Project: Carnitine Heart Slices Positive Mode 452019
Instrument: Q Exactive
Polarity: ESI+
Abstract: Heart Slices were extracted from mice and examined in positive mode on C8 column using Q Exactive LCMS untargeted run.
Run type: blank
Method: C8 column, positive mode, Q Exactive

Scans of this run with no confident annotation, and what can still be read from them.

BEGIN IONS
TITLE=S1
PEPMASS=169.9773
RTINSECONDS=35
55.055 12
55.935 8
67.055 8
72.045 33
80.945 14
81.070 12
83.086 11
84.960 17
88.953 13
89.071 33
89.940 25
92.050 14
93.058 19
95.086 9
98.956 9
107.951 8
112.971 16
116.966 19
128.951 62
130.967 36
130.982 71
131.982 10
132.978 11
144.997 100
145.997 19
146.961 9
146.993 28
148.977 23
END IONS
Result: Likely inorganic or metal-containing ion. This scan alone may not settle the call.

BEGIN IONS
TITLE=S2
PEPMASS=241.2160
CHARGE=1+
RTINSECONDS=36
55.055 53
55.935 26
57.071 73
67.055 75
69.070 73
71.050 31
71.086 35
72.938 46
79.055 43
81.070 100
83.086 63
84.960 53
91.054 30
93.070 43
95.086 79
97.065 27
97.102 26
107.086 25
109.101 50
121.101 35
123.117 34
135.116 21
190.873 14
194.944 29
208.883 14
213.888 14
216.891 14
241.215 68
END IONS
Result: A weak lead: FA 15:1, C15H28O2, [M+H]+.

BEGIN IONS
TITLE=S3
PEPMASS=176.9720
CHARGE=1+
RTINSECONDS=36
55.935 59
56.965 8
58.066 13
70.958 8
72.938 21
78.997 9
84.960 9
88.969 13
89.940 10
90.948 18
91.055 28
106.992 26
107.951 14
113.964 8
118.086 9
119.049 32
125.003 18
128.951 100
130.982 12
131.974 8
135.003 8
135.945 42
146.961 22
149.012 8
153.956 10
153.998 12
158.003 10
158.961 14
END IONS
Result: Likely inorganic or metal-containing ion.

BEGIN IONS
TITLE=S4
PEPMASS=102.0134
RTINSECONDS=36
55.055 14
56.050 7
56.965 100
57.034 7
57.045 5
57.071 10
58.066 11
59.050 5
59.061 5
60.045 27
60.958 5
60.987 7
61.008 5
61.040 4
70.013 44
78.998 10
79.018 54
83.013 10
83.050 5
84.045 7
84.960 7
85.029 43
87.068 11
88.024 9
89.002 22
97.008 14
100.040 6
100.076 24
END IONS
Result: By mass alone: 57.034 C3H5O+.

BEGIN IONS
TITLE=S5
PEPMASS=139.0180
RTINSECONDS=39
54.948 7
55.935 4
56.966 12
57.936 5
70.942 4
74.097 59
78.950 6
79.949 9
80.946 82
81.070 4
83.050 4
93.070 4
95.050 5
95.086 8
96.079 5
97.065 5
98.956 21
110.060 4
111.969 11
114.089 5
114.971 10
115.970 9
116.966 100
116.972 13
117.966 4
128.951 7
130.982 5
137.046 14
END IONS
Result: Likely inorganic or metal-containing ion.

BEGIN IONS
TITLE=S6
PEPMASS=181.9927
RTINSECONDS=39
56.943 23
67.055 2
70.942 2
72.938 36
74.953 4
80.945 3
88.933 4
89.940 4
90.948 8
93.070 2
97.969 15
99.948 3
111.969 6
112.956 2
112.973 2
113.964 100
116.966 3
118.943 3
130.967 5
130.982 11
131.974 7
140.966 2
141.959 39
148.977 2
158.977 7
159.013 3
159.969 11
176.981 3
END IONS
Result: Likely inorganic or metal-containing ion.

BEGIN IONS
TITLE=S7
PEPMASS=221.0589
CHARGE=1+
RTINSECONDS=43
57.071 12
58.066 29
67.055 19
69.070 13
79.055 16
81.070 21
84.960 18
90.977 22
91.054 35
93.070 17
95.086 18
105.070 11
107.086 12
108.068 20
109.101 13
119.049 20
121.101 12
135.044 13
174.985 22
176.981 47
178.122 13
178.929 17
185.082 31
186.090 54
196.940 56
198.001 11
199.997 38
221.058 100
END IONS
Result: Losses from the precursor: HCl to 185.082. Ion formula C10H10ClN4+; adduct and structure open. This scan alone may not settle the call.

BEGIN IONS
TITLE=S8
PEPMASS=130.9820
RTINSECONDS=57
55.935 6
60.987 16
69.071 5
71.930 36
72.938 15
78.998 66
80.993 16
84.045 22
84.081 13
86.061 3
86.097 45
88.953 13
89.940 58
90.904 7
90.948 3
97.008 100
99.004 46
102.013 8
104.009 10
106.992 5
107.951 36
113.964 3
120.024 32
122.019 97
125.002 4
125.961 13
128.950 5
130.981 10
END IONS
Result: No confident match or formula.

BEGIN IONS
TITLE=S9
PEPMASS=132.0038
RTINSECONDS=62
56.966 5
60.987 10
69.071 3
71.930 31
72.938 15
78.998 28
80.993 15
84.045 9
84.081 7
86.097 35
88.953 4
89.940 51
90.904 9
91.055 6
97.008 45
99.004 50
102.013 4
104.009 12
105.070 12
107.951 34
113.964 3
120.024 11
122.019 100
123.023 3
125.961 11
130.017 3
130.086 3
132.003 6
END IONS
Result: Losses from the precursor: CO to 104.009.

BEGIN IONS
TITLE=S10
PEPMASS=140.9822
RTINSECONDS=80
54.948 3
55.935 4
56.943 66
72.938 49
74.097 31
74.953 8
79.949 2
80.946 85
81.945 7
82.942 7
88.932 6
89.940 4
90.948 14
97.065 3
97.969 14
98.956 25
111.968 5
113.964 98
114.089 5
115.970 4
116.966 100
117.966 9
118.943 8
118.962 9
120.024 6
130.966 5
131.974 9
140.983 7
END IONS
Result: Likely inorganic or metal-containing ion.

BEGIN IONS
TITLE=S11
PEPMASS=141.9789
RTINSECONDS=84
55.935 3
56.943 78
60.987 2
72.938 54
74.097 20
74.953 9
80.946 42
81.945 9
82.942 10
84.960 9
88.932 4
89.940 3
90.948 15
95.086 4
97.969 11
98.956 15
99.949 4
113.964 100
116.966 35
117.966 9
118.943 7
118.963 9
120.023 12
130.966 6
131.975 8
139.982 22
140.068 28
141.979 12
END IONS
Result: Likely inorganic or metal-containing ion.

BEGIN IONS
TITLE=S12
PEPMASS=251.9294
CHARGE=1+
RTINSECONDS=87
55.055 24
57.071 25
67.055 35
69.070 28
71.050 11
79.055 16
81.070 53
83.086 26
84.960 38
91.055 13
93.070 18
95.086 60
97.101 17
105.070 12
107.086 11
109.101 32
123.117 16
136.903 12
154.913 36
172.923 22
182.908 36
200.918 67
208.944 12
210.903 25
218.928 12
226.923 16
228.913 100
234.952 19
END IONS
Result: Not annotated.

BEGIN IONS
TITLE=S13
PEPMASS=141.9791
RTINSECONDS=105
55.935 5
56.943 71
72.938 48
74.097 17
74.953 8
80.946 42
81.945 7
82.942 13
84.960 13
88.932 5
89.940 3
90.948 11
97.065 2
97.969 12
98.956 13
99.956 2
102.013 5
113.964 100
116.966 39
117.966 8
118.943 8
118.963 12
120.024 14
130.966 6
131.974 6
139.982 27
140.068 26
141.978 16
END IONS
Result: Likely inorganic or metal-containing ion.

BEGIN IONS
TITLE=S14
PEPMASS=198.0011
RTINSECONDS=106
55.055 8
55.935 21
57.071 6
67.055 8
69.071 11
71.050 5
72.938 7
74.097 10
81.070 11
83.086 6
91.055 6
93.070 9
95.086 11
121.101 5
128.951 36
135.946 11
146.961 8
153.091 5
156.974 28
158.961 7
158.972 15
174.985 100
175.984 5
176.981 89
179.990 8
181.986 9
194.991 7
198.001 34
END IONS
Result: No confident match or formula.

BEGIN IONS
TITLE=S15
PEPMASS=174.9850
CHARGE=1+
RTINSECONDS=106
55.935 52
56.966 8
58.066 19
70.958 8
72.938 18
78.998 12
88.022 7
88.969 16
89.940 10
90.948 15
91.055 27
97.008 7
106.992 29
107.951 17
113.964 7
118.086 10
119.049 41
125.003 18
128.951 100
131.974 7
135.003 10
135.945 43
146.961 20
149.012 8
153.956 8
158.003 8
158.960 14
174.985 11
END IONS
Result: Unassigned.
